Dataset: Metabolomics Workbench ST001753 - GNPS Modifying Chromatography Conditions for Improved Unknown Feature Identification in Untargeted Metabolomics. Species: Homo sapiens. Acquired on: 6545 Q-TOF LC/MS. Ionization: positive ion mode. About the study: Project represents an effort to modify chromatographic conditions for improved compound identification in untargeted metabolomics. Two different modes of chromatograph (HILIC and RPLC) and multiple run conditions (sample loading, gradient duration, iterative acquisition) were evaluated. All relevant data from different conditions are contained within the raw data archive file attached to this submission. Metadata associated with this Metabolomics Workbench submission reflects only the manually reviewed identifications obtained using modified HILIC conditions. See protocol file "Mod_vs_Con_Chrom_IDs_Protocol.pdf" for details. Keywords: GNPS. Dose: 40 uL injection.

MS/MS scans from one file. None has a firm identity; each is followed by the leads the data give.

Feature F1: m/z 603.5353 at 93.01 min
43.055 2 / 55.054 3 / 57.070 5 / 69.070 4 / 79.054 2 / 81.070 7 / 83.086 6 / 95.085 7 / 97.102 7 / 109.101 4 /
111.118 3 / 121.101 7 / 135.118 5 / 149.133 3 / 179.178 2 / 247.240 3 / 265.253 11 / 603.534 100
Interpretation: Likely formula C39H72O5 ([M+H-H2O]+, ion C39H71O4+). Class: Glycerolipids. Estimated probability 0.90.
Fragment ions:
55.054: C4H7+
57.070: C4H9+
69.070: C5H9+
79.054: C6H7+
81.070: C6H9+
83.086: C6H11+
95.085: C7H11+
109.101: C8H13+
121.101: C9H13+
265.253: C18H33O+
603.534: C39H71O4+ precursor

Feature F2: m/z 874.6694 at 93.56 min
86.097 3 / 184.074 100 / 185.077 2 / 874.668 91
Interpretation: Likely formula C52H92NO7P ([M+H]+, ion C52H93NO7P+). Class: Glycerophospholipids. Estimated probability 0.90.
Fragment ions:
184.074: C5H15NO4P+
874.668: C52H93NO7P+ precursor

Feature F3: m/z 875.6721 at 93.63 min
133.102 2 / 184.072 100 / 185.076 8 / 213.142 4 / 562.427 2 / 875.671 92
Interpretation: Ion formula probably C52H93NO7P+. Class: Glycerophospholipids. What was isolated is the M+1 isotope of that ion. Estimated probability 0.88.

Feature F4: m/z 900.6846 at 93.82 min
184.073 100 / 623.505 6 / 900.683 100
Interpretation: Tentatively the lipid PC O-46:8 (C54H94NO7P, [M+H]+). Estimated probability 0.68.
Fragment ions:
184.073: C5H15NO4P+
623.505: C41H67O4+
900.683: C54H95NO7P+ precursor

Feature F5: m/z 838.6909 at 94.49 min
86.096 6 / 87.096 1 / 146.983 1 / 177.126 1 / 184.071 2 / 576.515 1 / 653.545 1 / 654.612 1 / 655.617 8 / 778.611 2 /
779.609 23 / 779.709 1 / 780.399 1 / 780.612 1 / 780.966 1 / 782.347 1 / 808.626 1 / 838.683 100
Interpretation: Ion formula probably C47H95N2NaO6P+. What was isolated is the M+1 isotope of that ion.

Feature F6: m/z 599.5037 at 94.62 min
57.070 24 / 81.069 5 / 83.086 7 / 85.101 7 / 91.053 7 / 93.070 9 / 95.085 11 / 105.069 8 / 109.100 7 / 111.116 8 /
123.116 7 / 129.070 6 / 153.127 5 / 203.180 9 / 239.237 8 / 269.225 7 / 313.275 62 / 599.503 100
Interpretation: Candidate ion formulas, none certain: C39H67O4+ (score 0.82, explains 84%). The first would be C39H66O4 as [M+H]+. If C39H67O4+: peaks explained: 313.275 C19H37O3+, 239.237 C16H31O+, 203.180 C15H23+, 153.127 C10H17O+, 129.070 C10H9+, 123.116 C9H15+, 111.116 C8H15+, 109.100 C8H13+, 105.069 C8H9+, 95.085 C7H11+, 93.070 C7H9+, 85.101 C6H13+, 83.086 C6H11+, 81.069 C6H9+, 57.070 C4H9+. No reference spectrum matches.

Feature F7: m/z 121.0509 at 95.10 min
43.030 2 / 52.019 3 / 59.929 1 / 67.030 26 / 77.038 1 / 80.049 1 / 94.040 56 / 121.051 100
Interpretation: Likely Purine, c1ncc2nc[nH]c2n1 (C5H4N4, [M+H]+). Estimated probability 0.86.
Chance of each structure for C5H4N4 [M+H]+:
Purine, c1ncc2nc[nH]c2n1 (86%)
none of these (14%)
Fragment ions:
52.019: C3H2N+ (loss of C2H3N3)
67.030: C3H3N2+ (loss of C2H2N2)
94.040: C4H4N3+ (loss of HCN)
121.051: C5H5N4+ precursor

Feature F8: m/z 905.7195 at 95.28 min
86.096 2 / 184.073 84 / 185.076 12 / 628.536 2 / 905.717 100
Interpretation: Probably PC O-46:6, C54H98NO7P, as [M+H]+. What was isolated is the M+1 isotope of that ion. Estimated probability 0.82.

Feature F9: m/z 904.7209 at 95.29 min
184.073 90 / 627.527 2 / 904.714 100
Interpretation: Likely formula C54H98NO7P ([M+H]+, ion C54H99NO7P+). This scan alone may not settle the call. Estimated probability 0.76.
Fragment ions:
184.073: C5H15NO4P+
904.714: C54H99NO7P+ precursor

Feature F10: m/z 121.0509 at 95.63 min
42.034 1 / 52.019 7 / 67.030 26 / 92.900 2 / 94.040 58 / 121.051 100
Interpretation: Likely Purine, c1ncc2nc[nH]c2n1 (C5H4N4, [M+H]+). Estimated probability 0.86.
Chance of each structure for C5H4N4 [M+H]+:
Purine, c1ncc2nc[nH]c2n1 (86%)
none of these (14%)
Fragment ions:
52.019: C3H2N+ (loss of C2H3N3)
67.030: C3H3N2+ (loss of C2H2N2)
94.040: C4H4N3+ (loss of HCN)
121.051: C5H5N4+ precursor

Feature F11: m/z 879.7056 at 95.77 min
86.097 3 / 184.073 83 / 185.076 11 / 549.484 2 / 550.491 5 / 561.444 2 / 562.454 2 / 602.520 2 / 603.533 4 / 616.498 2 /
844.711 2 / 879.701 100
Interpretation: Probably PC O-44:5, C52H96NO7P, as [M+H]+. What was isolated is the M+1 isotope of that ion. Estimated probability 0.78.

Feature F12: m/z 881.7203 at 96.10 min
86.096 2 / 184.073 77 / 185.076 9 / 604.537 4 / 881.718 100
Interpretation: Probably PC O-44:4, C52H98NO7P, as [M+H]+. What was isolated is the M+1 isotope of that ion. Estimated probability 0.86.

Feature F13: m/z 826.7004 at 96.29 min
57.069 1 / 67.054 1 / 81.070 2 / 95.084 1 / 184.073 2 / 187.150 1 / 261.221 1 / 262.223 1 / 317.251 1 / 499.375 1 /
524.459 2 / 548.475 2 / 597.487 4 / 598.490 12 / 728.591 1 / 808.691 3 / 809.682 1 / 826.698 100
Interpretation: Low-mass fragments fit 81.070 C6H9+, 67.054 C5H7+, 57.069 C4H9+. No formula scored well. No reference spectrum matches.

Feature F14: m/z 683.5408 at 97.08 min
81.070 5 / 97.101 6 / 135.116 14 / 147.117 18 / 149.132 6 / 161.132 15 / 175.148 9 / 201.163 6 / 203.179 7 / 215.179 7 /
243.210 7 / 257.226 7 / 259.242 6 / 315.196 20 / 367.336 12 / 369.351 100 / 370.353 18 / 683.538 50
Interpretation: Low-mass fragments fit 161.132 C12H17+, 149.132 C11H17+, 147.117 C11H15+, 97.101 C7H13+. Candidate ion formulas, none certain: C47H71O3+ (score 0.40, explains 85%). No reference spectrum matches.

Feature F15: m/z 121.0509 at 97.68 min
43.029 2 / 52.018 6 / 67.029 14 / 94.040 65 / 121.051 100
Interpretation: Likely Purine, c1ncc2nc[nH]c2n1 (C5H4N4, [M+H]+). Estimated probability 0.86.
Chance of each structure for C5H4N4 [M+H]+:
Purine, c1ncc2nc[nH]c2n1 (86%)
none of these (14%)
Fragment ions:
52.018: C3H2N+ (loss of C2H3N3)
67.029: C3H3N2+ (loss of C2H2N2)
94.040: C4H4N3+ (loss of HCN)
121.051: C5H5N4+ precursor

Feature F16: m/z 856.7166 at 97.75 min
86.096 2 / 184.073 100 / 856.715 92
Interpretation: Likely formula C50H98NO7P ([M+H]+, ion C50H99NO7P+). Class: Glycerophospholipids. Estimated probability 0.83.
Fragment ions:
184.073: C5H15NO4P+
856.715: C50H99NO7P+ precursor

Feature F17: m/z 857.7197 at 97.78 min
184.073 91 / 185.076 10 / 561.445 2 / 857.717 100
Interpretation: Probably PC O-42:2, C50H98NO7P, as [M+H]+. What was isolated is the M+1 isotope of that ion. Estimated probability 0.79.

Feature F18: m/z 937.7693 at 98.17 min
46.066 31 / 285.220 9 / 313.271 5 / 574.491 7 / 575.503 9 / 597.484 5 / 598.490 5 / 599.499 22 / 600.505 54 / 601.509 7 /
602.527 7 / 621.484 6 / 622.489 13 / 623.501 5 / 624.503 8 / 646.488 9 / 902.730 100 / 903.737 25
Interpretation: Mass differences fit H2O + NH3 to 902.730. Low-mass fragments fit 46.066 C2H8N+. No formula scored well. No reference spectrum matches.

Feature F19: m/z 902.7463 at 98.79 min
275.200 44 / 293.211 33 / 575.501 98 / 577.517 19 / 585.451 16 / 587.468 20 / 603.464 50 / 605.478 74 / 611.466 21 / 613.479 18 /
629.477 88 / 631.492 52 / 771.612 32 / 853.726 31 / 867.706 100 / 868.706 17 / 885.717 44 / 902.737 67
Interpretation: Mass differences fit NH3 to 885.717, H2O + NH3 to 867.706. No formula scored well. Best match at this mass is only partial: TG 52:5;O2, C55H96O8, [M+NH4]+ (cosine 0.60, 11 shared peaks). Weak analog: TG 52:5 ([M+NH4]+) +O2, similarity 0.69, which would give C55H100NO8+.

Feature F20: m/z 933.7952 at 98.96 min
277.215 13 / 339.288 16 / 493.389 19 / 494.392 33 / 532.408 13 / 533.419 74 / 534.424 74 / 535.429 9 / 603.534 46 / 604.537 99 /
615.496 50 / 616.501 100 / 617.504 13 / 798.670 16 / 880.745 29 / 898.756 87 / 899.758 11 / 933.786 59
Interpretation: Mass differences fit H2O + NH3 to 898.756. No formula scored well. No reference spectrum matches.

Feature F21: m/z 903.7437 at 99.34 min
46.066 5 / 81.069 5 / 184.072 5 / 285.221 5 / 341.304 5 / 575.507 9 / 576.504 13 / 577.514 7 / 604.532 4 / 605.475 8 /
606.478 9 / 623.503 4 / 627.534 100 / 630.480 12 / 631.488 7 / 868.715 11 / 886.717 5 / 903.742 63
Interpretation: Ion formula probably C59H99O6+.
Fragment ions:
81.069: C6H9+
285.221: C20H29O+
341.304: C21H41O3+
605.475: C37H65O6+
623.503: C41H67O4+
627.534: C41H71O4+
903.742: C59H99O6+ precursor

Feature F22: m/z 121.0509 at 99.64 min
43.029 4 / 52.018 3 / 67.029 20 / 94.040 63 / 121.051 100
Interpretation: Likely Purine, c1ncc2nc[nH]c2n1 (C5H4N4, [M+H]+). Estimated probability 0.86.
Chance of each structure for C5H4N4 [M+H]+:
Purine, c1ncc2nc[nH]c2n1 (86%)
none of these (14%)
Fragment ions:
52.018: C3H2N+ (loss of C2H3N3)
67.029: C3H3N2+ (loss of C2H2N2)
94.040: C4H4N3+ (loss of HCN)
121.051: C5H5N4+ precursor

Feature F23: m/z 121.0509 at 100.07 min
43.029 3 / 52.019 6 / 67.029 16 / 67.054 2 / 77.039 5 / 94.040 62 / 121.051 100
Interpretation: Likely Purine, c1ncc2nc[nH]c2n1 (C5H4N4, [M+H]+). Estimated probability 0.86.
Chance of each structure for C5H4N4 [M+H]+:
Purine, c1ncc2nc[nH]c2n1 (86%)
none of these (14%)
Fragment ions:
52.019: C3H2N+ (loss of C2H3N3)
67.029: C3H3N2+ (loss of C2H2N2)
94.040: C4H4N3+ (loss of HCN)
121.051: C5H5N4+ precursor

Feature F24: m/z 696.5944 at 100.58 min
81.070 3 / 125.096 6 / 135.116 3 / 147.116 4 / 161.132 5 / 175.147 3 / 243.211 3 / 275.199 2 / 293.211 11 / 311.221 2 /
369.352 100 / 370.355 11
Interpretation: Likely formula C45H74O4 ([M+NH4]+, ion C45H78NO4+). Class: Steroids and steroid derivatives. This scan alone may not settle the call. Estimated probability 0.90.
Fragment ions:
125.096: C8H13O+
147.116: C11H15+
161.132: C12H17+
293.211: C18H29O3+
369.352: C27H45+

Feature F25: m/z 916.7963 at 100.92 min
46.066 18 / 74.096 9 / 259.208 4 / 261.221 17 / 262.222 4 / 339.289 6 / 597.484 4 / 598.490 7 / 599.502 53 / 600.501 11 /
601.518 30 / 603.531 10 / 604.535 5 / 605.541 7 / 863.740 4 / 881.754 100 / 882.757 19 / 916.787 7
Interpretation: Composition C57H106NO7+; not identified further.
